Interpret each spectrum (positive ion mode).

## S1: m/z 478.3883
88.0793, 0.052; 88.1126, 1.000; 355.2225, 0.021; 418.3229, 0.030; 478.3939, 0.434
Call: Ion formula probably C29H52NO4+. Likely class: Steroids and steroid derivatives. Elutes at 7.9 min.
Peak assignments: 88.1126 C5H14N+; 478.3939 precursor

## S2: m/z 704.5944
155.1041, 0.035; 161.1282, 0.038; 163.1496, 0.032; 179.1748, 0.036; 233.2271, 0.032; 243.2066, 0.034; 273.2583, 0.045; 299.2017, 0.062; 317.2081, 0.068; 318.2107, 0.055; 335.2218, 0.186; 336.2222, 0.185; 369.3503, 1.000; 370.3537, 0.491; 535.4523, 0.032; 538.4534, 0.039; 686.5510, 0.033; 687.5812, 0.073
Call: Ion formula probably C47H78NO3+. Elutes at 8.3 min.
Peak assignments: 273.2583 C20H33+; 299.2017 C20H27O2+; 369.3503 C27H45+

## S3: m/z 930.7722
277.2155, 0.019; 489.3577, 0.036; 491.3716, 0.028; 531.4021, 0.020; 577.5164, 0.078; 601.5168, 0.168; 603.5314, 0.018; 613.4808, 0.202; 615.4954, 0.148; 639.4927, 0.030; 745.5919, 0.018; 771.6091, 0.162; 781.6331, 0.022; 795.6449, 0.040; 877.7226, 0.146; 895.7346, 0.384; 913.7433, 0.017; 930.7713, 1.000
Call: Ion C57H104NO8+, likely [M+NH4]+ of C57H100O8; structure open. Likely class: Glycerolipids. Elutes at 8.6 min.
Peak assignments: 277.2155 C18H29O2+; 489.3577 C30H49O5+; 531.4021 C33H55O5+; 577.5164 C37H69O4+; 601.5168 C39H69O4+; 613.4808 C39H65O5+; 615.4954 C39H67O5+; 895.7346 C57H99O7+ (loss of H2O + NH3); 930.7713 precursor

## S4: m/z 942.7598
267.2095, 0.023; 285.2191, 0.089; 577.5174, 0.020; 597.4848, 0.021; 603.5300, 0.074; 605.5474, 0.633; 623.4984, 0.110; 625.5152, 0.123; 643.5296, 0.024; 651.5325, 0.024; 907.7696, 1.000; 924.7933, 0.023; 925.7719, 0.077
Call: Ion formula probably C61H100NO6+. A better scan would help confirm this. Elutes at 9.7 min.

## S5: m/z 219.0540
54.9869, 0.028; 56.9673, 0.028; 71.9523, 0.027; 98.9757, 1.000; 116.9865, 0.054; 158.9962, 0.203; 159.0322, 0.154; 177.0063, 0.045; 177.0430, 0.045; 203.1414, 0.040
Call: Likely metal adduct ion. Elutes at 11.3 min.

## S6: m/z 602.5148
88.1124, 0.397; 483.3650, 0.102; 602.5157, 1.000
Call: Ion formula probably C38H68NO4+. A better scan would help confirm this. Elutes at 11.4 min.
Peak assignments: 88.1124 C5H14N+; 602.5157 precursor
Chance of each structure: CCCCCNC(=O)CCCCCCCCCCCCCOC1CC2(C)C(O)CCC2C2CCC3CC(=O)CCC3(C)C12 as [M+H]+: 0.10; CCCCCCCCCCCCCCCCCCCCCCCCCCCCCc1cc(=O)c2c(O)cc(O)cc2o1 as [M+NH4]+: 0.07; other: 0.83

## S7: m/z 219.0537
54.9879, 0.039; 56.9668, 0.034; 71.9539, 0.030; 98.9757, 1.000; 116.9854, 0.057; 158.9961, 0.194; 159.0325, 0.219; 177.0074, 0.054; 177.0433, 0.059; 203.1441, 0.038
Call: Likely metal adduct ion. Elutes at 11.5 min.

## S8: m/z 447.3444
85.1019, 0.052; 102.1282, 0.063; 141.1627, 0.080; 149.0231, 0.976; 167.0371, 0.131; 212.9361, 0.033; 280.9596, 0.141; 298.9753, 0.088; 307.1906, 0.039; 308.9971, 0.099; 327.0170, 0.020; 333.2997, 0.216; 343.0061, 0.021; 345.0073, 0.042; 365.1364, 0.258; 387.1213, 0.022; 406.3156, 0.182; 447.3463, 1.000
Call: Low-mass fragments fit 102.1282 C6H16N+, 85.1019 C6H13+. Candidate ion formulas, none certain: C28H47O4+ (34% of fragment height). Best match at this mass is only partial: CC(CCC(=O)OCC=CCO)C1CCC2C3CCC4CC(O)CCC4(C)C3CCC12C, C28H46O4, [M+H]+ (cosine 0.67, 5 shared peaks). Elutes at 15.1 min.

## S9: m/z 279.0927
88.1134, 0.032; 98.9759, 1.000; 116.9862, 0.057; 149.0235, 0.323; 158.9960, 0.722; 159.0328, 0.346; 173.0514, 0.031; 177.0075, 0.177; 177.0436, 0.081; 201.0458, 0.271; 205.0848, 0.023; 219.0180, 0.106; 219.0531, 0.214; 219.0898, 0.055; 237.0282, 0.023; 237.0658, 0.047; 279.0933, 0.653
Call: Ion formula C18H16OP+; adduct and structure open. Some main peaks are unassigned, so the spectrum may be mixed. Elutes at 18.2 min.

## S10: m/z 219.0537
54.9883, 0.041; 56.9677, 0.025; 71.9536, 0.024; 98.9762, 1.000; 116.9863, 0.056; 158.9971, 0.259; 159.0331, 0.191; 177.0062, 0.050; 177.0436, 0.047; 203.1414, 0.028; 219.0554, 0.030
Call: Likely metal adduct ion. Elutes at 18.4 min.

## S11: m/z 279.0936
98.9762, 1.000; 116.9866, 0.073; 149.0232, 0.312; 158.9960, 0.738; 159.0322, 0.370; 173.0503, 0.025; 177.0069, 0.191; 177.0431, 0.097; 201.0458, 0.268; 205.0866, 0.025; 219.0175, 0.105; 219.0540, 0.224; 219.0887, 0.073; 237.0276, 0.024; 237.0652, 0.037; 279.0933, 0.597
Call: Ion formula C18H16OP+; adduct and structure open. Some main peaks are unassigned, so the spectrum may be mixed. Elutes at 18.5 min.

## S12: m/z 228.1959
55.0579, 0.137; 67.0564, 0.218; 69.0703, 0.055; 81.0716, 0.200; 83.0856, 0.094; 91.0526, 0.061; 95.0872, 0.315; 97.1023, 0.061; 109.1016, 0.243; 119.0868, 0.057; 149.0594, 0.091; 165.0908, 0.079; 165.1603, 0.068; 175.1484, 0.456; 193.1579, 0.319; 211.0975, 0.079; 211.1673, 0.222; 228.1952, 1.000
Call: Ion formula C13H26NO2+; adduct and structure open. Elutes at 18.6 min.

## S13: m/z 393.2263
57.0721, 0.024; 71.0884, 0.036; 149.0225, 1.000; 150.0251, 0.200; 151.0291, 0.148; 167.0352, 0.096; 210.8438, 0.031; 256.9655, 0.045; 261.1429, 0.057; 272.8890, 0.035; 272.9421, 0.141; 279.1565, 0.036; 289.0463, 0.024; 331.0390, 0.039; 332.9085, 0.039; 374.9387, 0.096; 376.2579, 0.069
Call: Ion C22H33O6+, likely [M+H]+ of C22H32O6; structure open. Elutes at 18.7 min.
Peak assignments: 149.0225 C8H5O3+; 167.0352 C8H7O4+

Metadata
Organism: Rattus norvegicus
Study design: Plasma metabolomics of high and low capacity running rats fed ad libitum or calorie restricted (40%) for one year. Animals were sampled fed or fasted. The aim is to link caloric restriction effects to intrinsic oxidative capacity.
Method: reversed phase LC-QTOF
Feeding state: Fed
Time: 52 weeks of diet
Material: plasma
Genotype: low capacity runner
Treatment: caloric restriction 40%
Dataset: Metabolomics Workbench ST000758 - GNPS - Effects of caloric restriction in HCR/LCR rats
